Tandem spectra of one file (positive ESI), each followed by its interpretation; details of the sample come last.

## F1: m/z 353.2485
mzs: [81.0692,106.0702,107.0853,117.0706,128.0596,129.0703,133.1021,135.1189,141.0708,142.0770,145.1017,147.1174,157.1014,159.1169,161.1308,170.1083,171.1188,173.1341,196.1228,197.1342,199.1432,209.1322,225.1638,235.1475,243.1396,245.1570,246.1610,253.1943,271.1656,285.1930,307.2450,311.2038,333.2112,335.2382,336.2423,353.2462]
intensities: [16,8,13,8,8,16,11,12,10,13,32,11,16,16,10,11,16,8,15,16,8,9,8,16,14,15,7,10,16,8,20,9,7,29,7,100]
Losses from the precursor: H2O to 335.2382. Small ions: 159.1169 C12H15+, 157.1014 C12H13+, 147.1174 C11H15+, 145.1017 C11H13+, 141.0708 C11H9+, 133.1021 C10H13+, 129.0703 C10H9+, 117.0706 C9H9+, 107.0853 C8H11+. Formula: undetermined. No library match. Observed at 3.7 min.

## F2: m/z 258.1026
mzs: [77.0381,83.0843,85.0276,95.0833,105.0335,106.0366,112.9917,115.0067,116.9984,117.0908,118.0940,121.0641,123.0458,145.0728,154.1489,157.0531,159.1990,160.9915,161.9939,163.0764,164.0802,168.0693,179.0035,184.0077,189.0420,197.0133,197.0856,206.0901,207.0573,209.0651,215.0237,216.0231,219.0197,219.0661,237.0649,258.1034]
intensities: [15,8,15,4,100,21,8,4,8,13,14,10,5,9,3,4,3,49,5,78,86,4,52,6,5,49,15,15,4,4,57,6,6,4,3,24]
Probably not a sample metabolite as such: calcium adduct ion, CaC10H20NO4+. Estimated probability 0.52. Observed at 3.6 min.

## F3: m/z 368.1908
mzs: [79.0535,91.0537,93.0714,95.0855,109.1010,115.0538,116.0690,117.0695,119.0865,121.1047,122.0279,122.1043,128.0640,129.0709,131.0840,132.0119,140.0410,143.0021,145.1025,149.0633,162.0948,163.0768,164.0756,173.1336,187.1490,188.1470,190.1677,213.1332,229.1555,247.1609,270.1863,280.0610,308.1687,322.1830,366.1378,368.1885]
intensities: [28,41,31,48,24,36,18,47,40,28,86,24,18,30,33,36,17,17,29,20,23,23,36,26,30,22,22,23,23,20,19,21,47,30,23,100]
Ion formula probably C19H30NO4S+. Estimated probability 0.55. Observed at 3.6 min.
Peak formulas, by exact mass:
  m/z 79.0535 C6H7+
  m/z 91.0537 C7H7+
  m/z 95.0855 C7H11+
  m/z 109.1010 C8H13+
  m/z 115.0538 C9H7+
  m/z 117.0695 C9H9+
  m/z 119.0865 C9H11+
  m/z 122.0279 C3H8NO2S+
  m/z 129.0709 C10H9+
  m/z 132.0119 C4H6NO2S+
  m/z 145.1025 C11H13+
  m/z 149.0633 C6H13O2S+
  m/z 162.0948 C7H16NOS+
  m/z 173.1336 C13H17+
  m/z 187.1490 C14H19+
  m/z 188.1470 C10H22NS+
  m/z 270.1863 C18H24NO+
  m/z 308.1687 C17H26NO2S+
  m/z 368.1885 precursor

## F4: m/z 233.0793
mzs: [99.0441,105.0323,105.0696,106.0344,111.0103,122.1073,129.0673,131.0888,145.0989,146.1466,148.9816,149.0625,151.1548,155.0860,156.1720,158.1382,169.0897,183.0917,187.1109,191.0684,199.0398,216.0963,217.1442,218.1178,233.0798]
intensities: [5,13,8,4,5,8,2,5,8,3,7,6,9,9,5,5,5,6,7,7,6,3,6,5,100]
Ion formula probably C11H14NaO4+. This scan alone may not settle the call. Observed at 3.7 min.

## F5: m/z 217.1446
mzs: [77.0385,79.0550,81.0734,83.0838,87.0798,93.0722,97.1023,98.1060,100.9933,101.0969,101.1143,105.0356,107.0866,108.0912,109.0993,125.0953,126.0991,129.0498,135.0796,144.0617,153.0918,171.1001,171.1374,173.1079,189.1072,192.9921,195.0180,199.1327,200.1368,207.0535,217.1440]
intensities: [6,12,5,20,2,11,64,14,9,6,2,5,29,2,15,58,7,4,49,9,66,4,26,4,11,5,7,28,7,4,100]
Ion formula C11H21O4+; adduct and structure open. This scan alone may not settle the call. Observed at 3.7 min.

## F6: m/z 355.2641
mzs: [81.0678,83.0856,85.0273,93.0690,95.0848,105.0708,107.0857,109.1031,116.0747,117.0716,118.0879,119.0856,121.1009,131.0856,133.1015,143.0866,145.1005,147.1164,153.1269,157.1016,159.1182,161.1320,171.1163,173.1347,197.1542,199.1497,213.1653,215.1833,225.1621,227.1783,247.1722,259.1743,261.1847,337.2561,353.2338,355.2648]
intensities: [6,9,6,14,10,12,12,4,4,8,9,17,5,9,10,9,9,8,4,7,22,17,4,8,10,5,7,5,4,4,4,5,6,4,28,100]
Ion formula C24H35O2+; adduct and structure open. Estimated probability 0.99. Observed at 3.6 min.
Peak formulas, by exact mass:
  m/z 83.0856 C6H11+
  m/z 95.0848 C7H11+
  m/z 105.0708 C8H9+
  m/z 107.0857 C8H11+
  m/z 119.0856 C9H11+
  m/z 121.1009 C9H13+
  m/z 131.0856 C10H11+
  m/z 133.1015 C10H13+
  m/z 143.0866 C11H11+
  m/z 147.1164 C11H15+
  m/z 153.1269 C10H17O+
  m/z 157.1016 C12H13+
  m/z 159.1182 C12H15+
  m/z 161.1320 C12H17+
  m/z 171.1163 C13H15+
  m/z 197.1542 C12H21O2+
  m/z 213.1653 C16H21+
  m/z 261.1847 C17H25O2+
  m/z 355.2648 precursor

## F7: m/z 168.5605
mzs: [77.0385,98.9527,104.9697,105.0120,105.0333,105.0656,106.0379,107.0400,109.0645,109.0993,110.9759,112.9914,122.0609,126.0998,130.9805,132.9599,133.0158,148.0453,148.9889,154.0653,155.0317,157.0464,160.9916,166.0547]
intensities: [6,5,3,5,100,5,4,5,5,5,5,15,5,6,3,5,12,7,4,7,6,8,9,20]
Formula: undetermined. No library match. Observed at 3.6 min.

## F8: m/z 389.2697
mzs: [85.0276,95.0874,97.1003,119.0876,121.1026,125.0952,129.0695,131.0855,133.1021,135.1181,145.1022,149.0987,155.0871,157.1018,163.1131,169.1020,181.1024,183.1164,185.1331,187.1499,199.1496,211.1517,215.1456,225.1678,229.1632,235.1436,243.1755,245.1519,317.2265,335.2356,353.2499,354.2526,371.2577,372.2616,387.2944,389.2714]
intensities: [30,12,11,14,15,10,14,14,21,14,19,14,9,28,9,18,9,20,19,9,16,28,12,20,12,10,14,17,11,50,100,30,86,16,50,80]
Ion formula C24H37O4+; adduct and structure open. Observed at 3.5 min.

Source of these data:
Sample origin: Homo sapiens
Acquired on: maXis
Preparation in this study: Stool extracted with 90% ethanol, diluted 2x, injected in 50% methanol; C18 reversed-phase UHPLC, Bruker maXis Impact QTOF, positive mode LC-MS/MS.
Material: stool
Cesarean delivery: No
Treatment: antibiotic use: Never
Clinical group: rotavirus vaccine responder
Extract: 90% ethanol
Data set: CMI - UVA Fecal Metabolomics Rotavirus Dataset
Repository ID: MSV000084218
